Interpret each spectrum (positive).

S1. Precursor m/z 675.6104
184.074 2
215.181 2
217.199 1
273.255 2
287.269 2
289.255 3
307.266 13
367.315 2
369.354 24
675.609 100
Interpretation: Best ion formula, uncertain: C47H79O2+. tR 646 s.

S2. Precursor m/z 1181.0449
575.505 6
599.505 11
601.521 7
603.537 13
627.533 3
629.544 3
863.755 4
881.761 57 C57H101O6+
883.767 3
1181.048 100 C75H138NO8+ precursor
Interpretation: Best ion formula, uncertain: C75H138NO8+. Class: Glycerolipids. tR 674 s.

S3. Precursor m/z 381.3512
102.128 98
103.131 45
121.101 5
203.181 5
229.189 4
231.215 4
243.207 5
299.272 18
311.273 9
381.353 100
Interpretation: Fragments with one fitting formula: 121.101 C9H13+, 102.128 C6H16N+. tR 710 s.

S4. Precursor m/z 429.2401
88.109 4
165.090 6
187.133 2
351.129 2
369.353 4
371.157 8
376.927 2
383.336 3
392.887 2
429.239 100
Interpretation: Unknown. tR 726 s.

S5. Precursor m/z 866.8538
551.509 10
565.551 5 C37H73O3+
579.534 56
593.588 100 C39H77O3+
621.615 9 C41H81O3+
849.836 7
Interpretation: Best ion formula, uncertain: C55H112NO5+. tR 685 s.

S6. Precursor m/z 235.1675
57.072 6
133.968 6
179.105 15 C9H16NaO2+ (loss of C4H8)
217.159 1
235.167 100 C13H24NaO2+ precursor
Interpretation: Best ion formula, uncertain: C13H24NaO2+. tR 708 s.

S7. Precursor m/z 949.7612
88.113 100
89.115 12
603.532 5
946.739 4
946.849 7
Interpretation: Composition C59H106KO6+; not identified further. This ion alone may not settle the call. tR 644 s.

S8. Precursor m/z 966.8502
589.521 3
603.534 10 C39H71O4+
615.533 3 C40H71O4+
629.550 3 C41H73O4+
631.564 3 C41H75O4+
641.550 3 C42H73O4+
643.566 8 C42H75O4+
667.566 12 C44H75O4+
949.830 12
966.851 100 C62H112NO6+ precursor
Interpretation: Composition C62H112NO6+; not identified further. Class: Glycerolipids. tR 643 s.

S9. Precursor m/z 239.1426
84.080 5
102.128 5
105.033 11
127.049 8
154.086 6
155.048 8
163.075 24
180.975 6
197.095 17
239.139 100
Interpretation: Mass differences fit C3H6 to 197.095. Fragments with one fitting formula: 102.128 C6H16N+. tR 744 s.

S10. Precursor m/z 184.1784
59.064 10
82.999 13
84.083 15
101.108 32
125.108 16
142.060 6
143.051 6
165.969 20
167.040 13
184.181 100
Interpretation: Unassigned. tR 705 s.

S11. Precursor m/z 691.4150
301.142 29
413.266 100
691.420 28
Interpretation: Tentative formulas, best first: C42H60O6P+ 0.10. tR 669 s.

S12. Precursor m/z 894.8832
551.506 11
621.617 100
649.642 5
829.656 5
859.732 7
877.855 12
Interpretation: Mass differences fit NH3 to 877.855. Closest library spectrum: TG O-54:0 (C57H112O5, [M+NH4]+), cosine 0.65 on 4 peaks; too weak to name it. tR 703 s.

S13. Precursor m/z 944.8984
603.536 81 C39H71O4+
621.618 10 C41H81O3+
671.634 4 C45H83O3+
944.894 100 C61H118NO5+ precursor
Interpretation: Best ion formula, uncertain: C61H118NO5+. tR 699 s.

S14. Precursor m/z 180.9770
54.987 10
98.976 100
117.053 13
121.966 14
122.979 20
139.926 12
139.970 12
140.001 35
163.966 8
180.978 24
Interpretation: Reads as inorganic or metal-containing ion. tR 739 s.

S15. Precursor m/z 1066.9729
317.284 1 C22H37O+
627.535 1 C41H71O4+
655.567 11 C43H75O4+
689.646 2
715.660 15 C47H87O4+
743.687 6 C49H91O4+
767.692 10 C51H91O4+
1031.942 2 C69H123O5+ (loss of H2O + NH3)
1049.948 10 C69H125O6+ (loss of NH3)
1066.976 100 C69H128NO6+ precursor
Interpretation: Ion C69H128NO6+, likely [M+NH4]+ of C69H124O6; structure open. tR 701 s.

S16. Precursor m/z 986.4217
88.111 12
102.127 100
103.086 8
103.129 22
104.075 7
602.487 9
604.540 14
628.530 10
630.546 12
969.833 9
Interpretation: Fragments with one fitting formula: 103.086 C4H11N2O+, 102.127 C6H16N+. tR 628 s.

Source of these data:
Organism or sample type: Homo sapiens
Run details: time: 24 h; treatment: oleic acid 200 uM; method: positive mode QTOF lipidomics; material: cultured hepatoma cells; strain: HuH-7 Lok; medium: delipidated serum DMEM; genotype: GCKR P446L overexpression
Study: Metabolomics Workbench ST000678 - GNPS - Functional genomics study on Non Alcoholic fatty liver disease (NAFLD)
